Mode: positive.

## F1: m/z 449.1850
99.0808 10 C6H11O+
104.0494 16
106.0656 11
121.0647 31
122.0695 9
124.0871 52
134.0604 31
146.0593 13
150.0550 55
162.1286 7
186.0317 19
204.0437 100
206.0385 7
212.1069 8
216.1387 47
217.1452 8 C11H21O4+
218.1527 26
225.1113 18
227.1280 8
232.1362 9
234.1505 8
264.1967 16
278.1384 79
279.1411 10
289.0747 8
326.1063 13
447.2338 14
449.1850 92 C21H30NaO9+ precursor
Identity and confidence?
Best ion formula, uncertain: C21H30NaO9+. This scan alone may not settle the call. Retention time: 298 s.

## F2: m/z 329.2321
81.0701 9 C6H9+
83.0858 7 C6H11+
85.0295 11 C4H5O2+
93.0698 8 C7H9+
95.0491 8 C6H7O+
95.0864 11 C7H11+
97.1004 12 C7H13+
105.0339 31 C7H5O+
105.0710 7 C8H9+
107.0856 12 C8H11+
109.1006 19 C8H13+
119.0862 8 C9H11+
121.1012 10 C9H13+
125.0975 8 C8H13O+
133.1015 9 C10H13+
139.1123 27 C9H15O+
145.1019 7 C11H13+
147.1152 9
149.0596 100 C9H9O2+
151.1124 11 C10H15O+
153.0919 9 C9H13O2+
155.1072 11 C9H15O2+
157.1226 20 C9H17O2+
173.1185 9 C9H17O3+
193.1233 15
211.1337 15 C12H19O3+
275.2010 11 C18H27O2+ (3 H2O lost)
293.2113 27 C18H29O3+ (2 H2O lost)
Which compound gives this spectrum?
A weak lead: FA 18:2;O3, C18H32O5, [M+H]+. Retention time: 298 s.

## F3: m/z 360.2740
85.0290 97 C4H5O2+
95.0861 12 C7H11+
97.1010 9 C7H13+
105.0340 88 C7H5O+
106.0374 8
107.0852 13 C8H11+
109.1025 9 C8H13+
119.0868 7 C9H11+
121.0622 10
123.0818 8 C8H11O+
125.0976 10 C8H13O+
133.1040 10
135.0799 9 C9H11O+
139.1140 7 C9H15O+
141.0914 9 C8H13O2+
144.1010 24 C7H14NO2+
145.0500 14 C6H9O4+
145.1018 8
149.0600 15 C9H9O2+
151.1115 8 C10H15O+
153.0904 11 C9H13O2+
155.1081 13 C9H15O2+
163.0757 100 C10H11O2+
163.1116 10 C11H15O+
163.1452 10
164.0781 13
179.0695 8 C10H11O3+
360.2762 68 C19H38NO5+ precursor
What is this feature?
Ion C19H38NO5+, likely [M+H]+ of C19H37NO5; structure open. Retention time: 300 s.

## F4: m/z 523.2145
91.0565 5 C7H7+
95.0496 5 C6H7O+
117.0702 20 C9H9+
118.0751 5
119.0832 4
121.0665 4 C8H9O+
129.0709 4 C10H9+
143.0858 13 C11H11+
149.0609 4 C9H9O2+
149.0947 4 C8H14NaO+
157.1018 5 C12H13+
159.1161 7
161.0945 4 C9H14NaO+
163.1097 4 C9H16NaO+
183.1164 6
201.1281 26
223.1093 4 C14H16NaO+
283.1284 12
343.1522 15 C18H24NaO5+
344.1547 5
403.1722 25 C20H28NaO7+
404.1750 7
463.1934 78 C22H32NaO9+ (C2H4O2 lost)
464.1937 22
465.1989 5
520.2990 16
521.3082 26
523.2139 100 C24H36NaO11+ precursor
Best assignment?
Best ion formula, uncertain: C24H36NaO11+. This scan alone may not settle the call. Retention time: 301 s.

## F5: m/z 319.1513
97.0649 8 C6H9O+
97.0985 5
105.0340 12 C7H5O+
109.0659 10 C7H9O+
119.0852 8
133.1031 7 C10H13+
149.0586 10
150.0641 14
151.0695 12
163.0771 5 C10H11O2+
197.0102 5
197.1144 18 C9H18NaO3+
259.1341 5
319.1502 100 C16H24NaO5+ precursor
What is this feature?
Ion C16H24NaO5+, likely [M+Na]+ of C16H24O5; structure open. Retention time: 306 s.
Candidates for C16H24O5 [M+Na]+, with the chance of each: 2-[2-(2-propoxyethoxy)ethoxy]ethyl benzoate, CCCOCCOCCOCCOC(=O)c1ccccc1 (in silico) (13%); 2-[2-(2-hydroxypropoxy)propoxy]propyl benzoate, CC(O)COC(C)COC(C)COC(=O)c1ccccc1 (8%); CC(CO)OCC(C)OCC(C)OC(=O)c1ccccc1 (6%); 2-[2-(2-propan-2-yloxyethoxy)ethoxy]ethyl benzoate, CC(C)OCCOCCOCCOC(=O)c1ccccc1 (5%); something else (68%)

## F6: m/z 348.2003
69.0340 2
91.0541 1
95.0856 2
105.0325 4 C7H5O+
105.0714 1
107.0852 2
113.0597 100 C6H9O2+ (*CCOC(=O)C(=C)C)
114.0613 5
121.0293 16 C7H5O2+
121.0993 2
133.1016 2
147.1174 2
149.0595 12 C9H9O2+
149.0986 1
153.0897 1
165.0545 15 C9H9O3+
173.1174 3
215.0217 2
217.0781 2
247.0929 1
275.2037 2
345.2057 1
346.2104 2
Annotation?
[M+NH4]+ of C16H26O7, probably Tetraethylene glycol dimethacrylate, C=C(C)C(=O)OCCOCCOCCOCCOC(=O)C(=C)C. Retention time: 311 s.
Candidates for C16H26O7 [M+NH4]+, with the chance of each: Tetraethylene glycol dimethacrylate, C=C(C)C(=O)OCCOCCOCCOCCOC(=O)C(=C)C (75%); something else (25%)

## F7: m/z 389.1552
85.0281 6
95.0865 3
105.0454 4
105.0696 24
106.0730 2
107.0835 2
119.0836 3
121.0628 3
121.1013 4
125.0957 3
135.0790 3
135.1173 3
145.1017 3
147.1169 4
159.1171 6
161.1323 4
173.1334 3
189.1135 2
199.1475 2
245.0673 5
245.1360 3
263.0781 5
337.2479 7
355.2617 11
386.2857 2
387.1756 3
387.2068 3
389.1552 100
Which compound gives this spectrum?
By mass alone: 95.0865 C7H11+. Retention time: 317 s.

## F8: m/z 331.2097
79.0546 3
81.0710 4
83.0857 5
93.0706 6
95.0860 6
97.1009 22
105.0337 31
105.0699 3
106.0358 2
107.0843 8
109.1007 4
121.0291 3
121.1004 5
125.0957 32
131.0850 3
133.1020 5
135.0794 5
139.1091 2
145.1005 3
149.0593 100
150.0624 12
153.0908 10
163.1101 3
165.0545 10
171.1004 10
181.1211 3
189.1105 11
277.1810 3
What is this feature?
By mass alone: 97.1009 C7H13+, 83.0857 C6H11+. Retention time: 318 s.

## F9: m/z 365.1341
81.0680 4
85.0265 4
95.0854 5
105.0014 4
105.0331 49
106.0364 6
107.0856 4
111.0795 6
125.0621 3
139.0729 4
149.0595 100
149.0970 4 C10H13O+
150.0633 4
163.0754 4
183.0992 9 C8H16NaO3+
185.0504 4
187.1481 5
201.1111 82
202.1147 5
207.0910 4
233.0645 5
243.0987 5 C13H16NaO3+
245.0700 5
245.1375 7
263.0804 6
363.1712 7
363.2106 10
365.1329 39
What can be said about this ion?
Tentatively Di(propylene glycol) dibenzoate, CC(COCC(C)OC(=O)c1ccccc1)OC(=O)c1ccccc1 or a related isomer (C20H22O5, [M+Na]+). This scan alone may not settle the call. Retention time: 318 s.
Candidates for C20H22O5 [M+Na]+, with the chance of each: Di(propylene glycol) dibenzoate, CC(COCC(C)OC(=O)c1ccccc1)OC(=O)c1ccccc1 (10%); 3-(3-benzoyloxypropoxy)propyl benzoate, O=C(OCCCOCCCOC(=O)c1ccccc1)c1ccccc1 (5%); 2-(2-benzoyloxypropoxy)propyl benzoate, CC(COC(=O)c1ccccc1)OCC(C)OC(=O)c1ccccc1 (4%); [2-(benzoyloxymethyl)-2-(hydroxymethyl)butyl] benzoate, CCC(CO)(COC(=O)c1ccccc1)COC(=O)c1ccccc1 (3%); something else (78%)

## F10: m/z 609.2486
105.0688 5
117.0684 3
131.0865 3 C10H11+
143.0854 9
144.0912 6
169.0992 5
209.1323 4
227.1422 26
228.1428 6
287.1652 5
309.1426 6
337.1011 6 C9H21O13+
347.1839 5
365.1377 8
369.1672 9 C20H26NaO5+
383.1721 6
397.3054 11
409.1573 3
429.1882 12 C22H30NaO7+
489.2071 28 C24H34NaO9+
490.2073 7
549.1552 3
549.2277 72 C26H38NaO11+ (C2H4O2 lost)
550.2288 20
606.3198 4
606.3906 5
607.3435 11
609.2484 100 C28H42NaO13+ precursor
What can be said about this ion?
Ion C28H42NaO13+, likely [M+Na]+ of C28H42O13; structure open. This scan alone may not settle the call. Retention time: 319 s.

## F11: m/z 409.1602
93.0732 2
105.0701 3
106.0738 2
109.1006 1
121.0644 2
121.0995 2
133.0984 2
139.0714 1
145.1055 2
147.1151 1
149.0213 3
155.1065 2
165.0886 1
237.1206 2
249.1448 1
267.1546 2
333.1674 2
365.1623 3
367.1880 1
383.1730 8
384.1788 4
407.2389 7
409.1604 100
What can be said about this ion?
Best ion formula, uncertain: C22H26NaO6+. This scan alone may not settle the call. Retention time: 321 s.

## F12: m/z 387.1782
79.0534 2
83.0518 2
85.0287 32 C4H5O2+
93.0700 8 C7H9+
95.0870 5 C7H11+
103.0539 5 C8H7+
105.0694 100 C8H9+
106.0738 10
107.0850 3
109.1005 5 C8H13+
111.0433 3
119.0492 5 C8H7O+
121.0644 23 C8H9O+
122.0691 3
129.0558 3
133.0990 4
135.1164 2
144.1017 7
145.0496 5 C6H9O4+
145.1012 3
183.1173 3
215.0928 3
229.1062 12 C11H17O5+
230.1127 6
231.1225 6 C11H19O5+
369.2403 3
385.2529 4
387.1790 2 C22H27O6+ precursor
What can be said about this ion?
Best ion formula, uncertain: C22H27O6+. This scan alone may not settle the call. Retention time: 322 s.
Candidates for C22H26O6 [M+H]+, with the chance of each: Cc1ccc(C2OC3COC(c4ccc(C)cc4)OC3C(C(O)CO)O2)cc1 (27%); Cc1cccc(C2OC3COC(c4cccc(C)c4)OC3C(C(O)CO)O2)c1 (5%); Cc1ccc(C2OC3COC(c4ccccc4C)OC3C(C(O)CO)O2)cc1 (4%); something else (64%)

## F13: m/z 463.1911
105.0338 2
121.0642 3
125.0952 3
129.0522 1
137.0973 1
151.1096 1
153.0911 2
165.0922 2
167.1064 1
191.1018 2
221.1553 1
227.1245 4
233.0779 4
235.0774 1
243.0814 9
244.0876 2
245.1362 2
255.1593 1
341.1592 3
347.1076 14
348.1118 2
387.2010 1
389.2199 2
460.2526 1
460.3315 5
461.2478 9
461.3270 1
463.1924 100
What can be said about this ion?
Best ion formula, uncertain: C22H32NaO9+. This scan alone may not settle the call. Retention time: 324 s.

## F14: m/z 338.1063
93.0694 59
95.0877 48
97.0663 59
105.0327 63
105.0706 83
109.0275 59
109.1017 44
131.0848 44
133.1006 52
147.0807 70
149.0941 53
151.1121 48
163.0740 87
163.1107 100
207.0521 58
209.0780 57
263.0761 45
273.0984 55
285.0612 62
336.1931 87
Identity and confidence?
Best ion formula, uncertain: C18H18NaO5+. What was isolated is the M+1 isotope of that ion. Retention time: 324 s.

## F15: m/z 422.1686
205.0751 1
206.0827 4 C11H12NO3+
207.0885 2
235.0845 4
263.0799 100
264.0831 17
265.0877 2
281.0902 37 C16H13N2O3+
282.0927 6
291.0738 6
292.0793 1
309.0848 27
310.0885 5
376.1638 3
404.1572 1
419.2369 2
422.1688 8 C23H24N3O5+ precursor
Best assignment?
Ion C23H24N3O5+, likely [M+H]+ of C23H23N3O5; structure open. This scan alone may not settle the call. Retention time: 325 s.
Candidates for C23H23N3O5 [M+H]+, with the chance of each: CC(C)CC(NC(=O)c1cc2c([nH]c3ccccc32)c(-c2ccc(CO)o2)n1)C(=O)O (in silico) (9%); CCC(C)C(NC(=O)c1cc2c([nH]c3ccccc32)c(-c2ccc(CO)o2)n1)C(=O)O (in silico) (7%); something else (84%)

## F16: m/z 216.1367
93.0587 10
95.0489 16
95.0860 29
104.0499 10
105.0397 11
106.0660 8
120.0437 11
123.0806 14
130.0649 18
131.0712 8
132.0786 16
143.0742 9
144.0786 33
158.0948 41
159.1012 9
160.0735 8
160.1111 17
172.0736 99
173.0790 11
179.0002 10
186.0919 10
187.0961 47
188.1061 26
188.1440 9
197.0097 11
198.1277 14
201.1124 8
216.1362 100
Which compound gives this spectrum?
Precursor loses H2O to 198.1277, C2H4 to 188.1061. Retention time: 326 s.

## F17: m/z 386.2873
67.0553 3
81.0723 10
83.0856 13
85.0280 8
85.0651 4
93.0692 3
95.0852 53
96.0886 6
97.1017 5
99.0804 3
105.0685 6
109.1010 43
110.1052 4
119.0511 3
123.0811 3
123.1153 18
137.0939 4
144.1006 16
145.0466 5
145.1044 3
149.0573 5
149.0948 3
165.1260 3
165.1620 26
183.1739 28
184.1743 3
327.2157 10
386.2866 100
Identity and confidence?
Precursor loses C3H9N to 327.2157. By mass alone: 97.1017 C7H13+, 83.0856 C6H11+, 67.0553 C5H7+. Retention time: 329 s.

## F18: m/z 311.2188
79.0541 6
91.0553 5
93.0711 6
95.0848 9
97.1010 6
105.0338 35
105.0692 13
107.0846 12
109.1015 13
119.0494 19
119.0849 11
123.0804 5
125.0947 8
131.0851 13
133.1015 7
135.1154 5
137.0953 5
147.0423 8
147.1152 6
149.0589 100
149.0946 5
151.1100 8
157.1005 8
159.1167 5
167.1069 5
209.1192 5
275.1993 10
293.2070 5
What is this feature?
Precursor loses 2 H2O to 275.1993. By mass alone: 97.1010 C7H13+, 93.0711 C7H9+. Retention time: 329 s.

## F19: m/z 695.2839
131.0844 3
169.0997 4
253.1561 20 C16H22NaO+
254.1600 4
313.1772 3 C18H26NaO3+
335.1573 4
351.2110 11
365.1347 4
367.1711 3
371.2096 3
379.2073 3
381.1843 5
381.2171 4
383.1494 3 C20H24NaO6+
383.2052 4
385.1878 12
395.1803 3 C22H28NaO5+
397.1829 3 C18H30NaO8+
455.1976 6 C22H31O10+
515.2203 9 C24H35O12+
575.2419 17 C26H39O14+
576.2428 5
635.2624 47
636.2643 14
637.2720 4
693.3678 3
693.4258 4
695.2847 100 C32H48NaO15+ precursor
Identity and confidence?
Best ion formula, uncertain: C32H48NaO15+. Retention time: 330 s.

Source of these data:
Organism: Homo sapiens
Acquired on: maXis
Preparation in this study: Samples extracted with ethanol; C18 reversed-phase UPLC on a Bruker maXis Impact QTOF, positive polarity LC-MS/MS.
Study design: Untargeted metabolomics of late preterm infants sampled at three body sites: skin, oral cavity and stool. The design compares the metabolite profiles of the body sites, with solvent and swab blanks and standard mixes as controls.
Method: C18 RP-UPLC maXis Impact positive mode
Material: feces
Clinical group: healthy late preterm infant
Tags: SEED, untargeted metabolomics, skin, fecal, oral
